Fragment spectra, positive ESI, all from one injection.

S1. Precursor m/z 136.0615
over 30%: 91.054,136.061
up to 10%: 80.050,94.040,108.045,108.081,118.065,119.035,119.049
The ion is C5H6N5+. RT 2.1 min.

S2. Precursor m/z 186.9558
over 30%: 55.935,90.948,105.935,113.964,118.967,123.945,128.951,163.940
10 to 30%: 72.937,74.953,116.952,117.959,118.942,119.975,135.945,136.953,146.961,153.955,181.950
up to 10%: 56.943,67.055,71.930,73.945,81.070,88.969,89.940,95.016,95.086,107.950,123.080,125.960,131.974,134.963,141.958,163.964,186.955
Reads as inorganic or metal-containing ion. Confidence 0.80. RT 2.1 min.

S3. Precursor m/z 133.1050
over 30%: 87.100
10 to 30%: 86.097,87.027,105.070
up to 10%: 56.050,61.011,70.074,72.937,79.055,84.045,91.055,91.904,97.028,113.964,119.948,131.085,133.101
Mass differences fit CH2O2 to 87.100. Formula: undetermined. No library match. RT 2.1 min.

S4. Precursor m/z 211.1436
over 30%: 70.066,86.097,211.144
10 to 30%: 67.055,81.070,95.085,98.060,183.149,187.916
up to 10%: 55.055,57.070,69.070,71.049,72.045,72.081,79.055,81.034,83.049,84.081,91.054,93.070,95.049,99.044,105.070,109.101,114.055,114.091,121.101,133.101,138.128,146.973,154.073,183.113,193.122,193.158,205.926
Tentatively Cyclo(proline-leucine), CC(C)CC1NC(=O)C2CCCN2C1=O or a related isomer (C11H18N2O2, [M+H]+). Likely class: Carboxylic acids and derivatives. Confidence 0.55. RT 2.1 min.
Ranked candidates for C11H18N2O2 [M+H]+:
  0.55 Cyclo(proline-leucine), CC(C)CC1NC(=O)C2CCCN2C1=O
  0.45 other
Fragment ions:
  55.055 C4H7+
  57.070 C4H9+
  67.055 C5H7+
  69.070 C5H9+
  70.066 C4H8N+
  71.049 C4H7O+
  72.045 C3H6NO+
  72.081 C4H10N+
  79.055 C6H7+
  81.034 C5H5O+
  81.070 C6H9+
  83.049 C5H7O+
  84.081 C5H10N+
  86.097 C5H12N+
  91.054 C7H7+
  93.070 C7H9+
  95.049 C6H7O+
  95.085 C7H11+
  98.060 C5H8NO+
  99.044 C5H7O2+
  105.070 C8H9+
  109.101 C8H13+
  114.055 C5H8NO2+ (loss of C6H11N)
  114.091 C6H12NO+ (loss of C5H7NO)
  121.101 C9H13+ (loss of C2H6N2O2)
  133.101 C10H13+ (loss of CH6N2O2)
  138.128 C9H16N+ (loss of C2H3NO2)
  183.113 C9H15N2O2+ (loss of C2H4)
  183.149 C10H19N2O+ (loss of CO)
  211.144 C11H19N2O2+ precursor

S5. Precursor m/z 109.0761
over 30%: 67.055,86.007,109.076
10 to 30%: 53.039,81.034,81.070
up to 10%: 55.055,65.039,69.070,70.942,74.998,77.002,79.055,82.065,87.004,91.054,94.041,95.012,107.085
Likely formula C6H8N2 ([M+H]+, ion C6H9N2+). RT 2.1 min.

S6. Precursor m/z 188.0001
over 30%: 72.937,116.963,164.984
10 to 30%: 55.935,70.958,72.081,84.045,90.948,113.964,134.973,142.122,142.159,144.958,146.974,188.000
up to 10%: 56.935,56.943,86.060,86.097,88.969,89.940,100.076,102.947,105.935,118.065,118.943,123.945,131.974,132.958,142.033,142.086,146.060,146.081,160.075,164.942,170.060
Reads as inorganic or metal-containing ion. Confidence 0.80. RT 2.1 min.

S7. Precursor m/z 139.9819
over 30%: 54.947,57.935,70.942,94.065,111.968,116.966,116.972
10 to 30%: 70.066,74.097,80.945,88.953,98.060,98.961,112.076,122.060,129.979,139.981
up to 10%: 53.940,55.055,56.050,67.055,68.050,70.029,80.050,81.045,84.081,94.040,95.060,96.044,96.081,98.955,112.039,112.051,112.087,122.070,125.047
Reads as inorganic or metal-containing ion. Confidence 0.80. RT 2.1 min.

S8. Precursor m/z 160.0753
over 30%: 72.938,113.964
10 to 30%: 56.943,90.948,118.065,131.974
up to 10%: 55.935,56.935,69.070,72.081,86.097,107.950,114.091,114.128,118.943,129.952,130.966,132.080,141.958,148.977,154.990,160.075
The ion is C10H10NO+. A better scan would help confirm this. Some main peaks are unassigned, so the spectrum may be mixed. RT 2.1 min.

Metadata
Acquired on: Q Exactive Plus
Preparation in this study: Standard at 10 uM in 100% LC-MS-grade methanol, run on a C8 column, Q Exactive Plus.
Dose: 10 uM
Run type: standard
Material: octadecenamide
Extract: 100% LC-MS-grade methanol
Method: C8 column, Q Exactive Plus
Study: Wildling Project Octadecenamide Standard
Repository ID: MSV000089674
